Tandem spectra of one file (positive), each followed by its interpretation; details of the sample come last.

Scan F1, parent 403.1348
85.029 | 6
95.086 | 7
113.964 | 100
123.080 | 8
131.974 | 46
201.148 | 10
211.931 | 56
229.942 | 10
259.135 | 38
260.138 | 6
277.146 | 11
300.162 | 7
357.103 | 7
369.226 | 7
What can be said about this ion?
Probably not a sample metabolite as such: iron adduct ion, FeC16H31N2O4S+. A better scan would help confirm this. Retention 299 s.

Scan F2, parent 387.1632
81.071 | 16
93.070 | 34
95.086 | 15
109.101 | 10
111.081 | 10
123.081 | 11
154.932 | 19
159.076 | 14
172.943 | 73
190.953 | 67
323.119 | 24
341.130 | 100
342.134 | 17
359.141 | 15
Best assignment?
Small ions: 159.076 C6H11N2O3+, 123.081 C8H11O+, 111.081 C7H11O+, 109.101 C8H13+, 95.086 C7H11+, 93.070 C7H9+, 81.071 C6H9+. No formula scored well. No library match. Retention 299 s.

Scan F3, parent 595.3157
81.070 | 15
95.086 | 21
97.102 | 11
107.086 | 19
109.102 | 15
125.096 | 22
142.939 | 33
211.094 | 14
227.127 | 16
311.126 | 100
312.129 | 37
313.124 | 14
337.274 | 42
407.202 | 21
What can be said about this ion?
Small ions: 109.102 C8H13+, 107.086 C8H11+, 97.102 C7H13+, 95.086 C7H11+, 81.070 C6H9+. No formula scored well. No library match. Retention 300 s.

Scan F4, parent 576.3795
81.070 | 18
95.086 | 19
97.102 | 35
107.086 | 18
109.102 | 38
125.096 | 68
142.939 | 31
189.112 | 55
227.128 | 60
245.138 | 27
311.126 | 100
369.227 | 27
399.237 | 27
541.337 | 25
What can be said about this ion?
Small ions: 109.102 C8H13+, 107.086 C8H11+, 97.102 C7H13+, 95.086 C7H11+, 81.070 C6H9+. No formula scored well. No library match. Retention 300 s.

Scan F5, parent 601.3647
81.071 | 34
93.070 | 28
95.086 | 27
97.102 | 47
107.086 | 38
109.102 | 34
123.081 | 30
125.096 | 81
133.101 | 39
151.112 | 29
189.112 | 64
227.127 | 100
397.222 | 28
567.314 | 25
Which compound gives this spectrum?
Small ions: 133.101 C10H13+, 123.081 C8H11O+, 109.102 C8H13+, 107.086 C8H11+, 97.102 C7H13+, 95.086 C7H11+, 93.070 C7H9+, 81.071 C6H9+. No formula scored well. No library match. Retention 300 s.

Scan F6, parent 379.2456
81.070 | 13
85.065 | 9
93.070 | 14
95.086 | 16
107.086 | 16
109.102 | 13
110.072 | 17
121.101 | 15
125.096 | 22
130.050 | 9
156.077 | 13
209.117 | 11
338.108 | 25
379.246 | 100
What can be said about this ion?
Small ions: 156.077 C6H10N3O2+, 130.050 C5H8NO3+, 125.096 C8H13O+, 121.101 C9H13+, 109.102 C8H13+, 107.086 C8H11+, 95.086 C7H11+, 93.070 C7H9+, 85.065 C5H9O+, 81.070 C6H9+. No formula scored well. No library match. Retention 300 s.

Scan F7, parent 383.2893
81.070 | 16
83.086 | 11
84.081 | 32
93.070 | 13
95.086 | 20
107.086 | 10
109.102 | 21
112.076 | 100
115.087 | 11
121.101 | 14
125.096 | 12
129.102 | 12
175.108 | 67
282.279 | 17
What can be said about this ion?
Ion C21H39N2O4+, likely [M+H]+ of C21H38N2O4; structure open. Class: Carboxylic acids and derivatives. Retention 301 s.
Peaks:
- m/z 282.279 C18H36NO+
- m/z 175.108 C7H15N2O3+
- m/z 129.102 C6H13N2O+
- m/z 125.096 C8H13O+
- m/z 121.101 C9H13+
- m/z 115.087 C5H11N2O+
- m/z 112.076 C6H10NO+
- m/z 109.102 C8H13+
- m/z 107.086 C8H11+
- m/z 95.086 C7H11+
- m/z 93.070 C7H9+
- m/z 84.081 C5H10N+
- m/z 83.086 C6H11+
- m/z 81.070 C6H9+

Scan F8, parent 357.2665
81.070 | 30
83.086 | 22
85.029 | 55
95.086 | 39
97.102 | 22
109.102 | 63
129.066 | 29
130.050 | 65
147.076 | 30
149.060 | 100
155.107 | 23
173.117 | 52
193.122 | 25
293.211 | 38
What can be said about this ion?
Small ions: 147.076 C5H11N2O3+, 130.050 C5H8NO3+, 129.066 C5H9N2O2+, 109.102 C8H13+, 97.102 C7H13+, 95.086 C7H11+, 85.029 C4H5O2+, 83.086 C6H11+, 81.070 C6H9+. No formula scored well. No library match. Retention 301 s.

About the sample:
Listed for the study as a whole: Homo sapiens, environmental samples
Mass spectrometer: Orbitrap (Q-Exactive)
Study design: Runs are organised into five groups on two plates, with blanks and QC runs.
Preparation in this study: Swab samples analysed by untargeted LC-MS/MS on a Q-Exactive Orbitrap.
Material: swab
MassIVE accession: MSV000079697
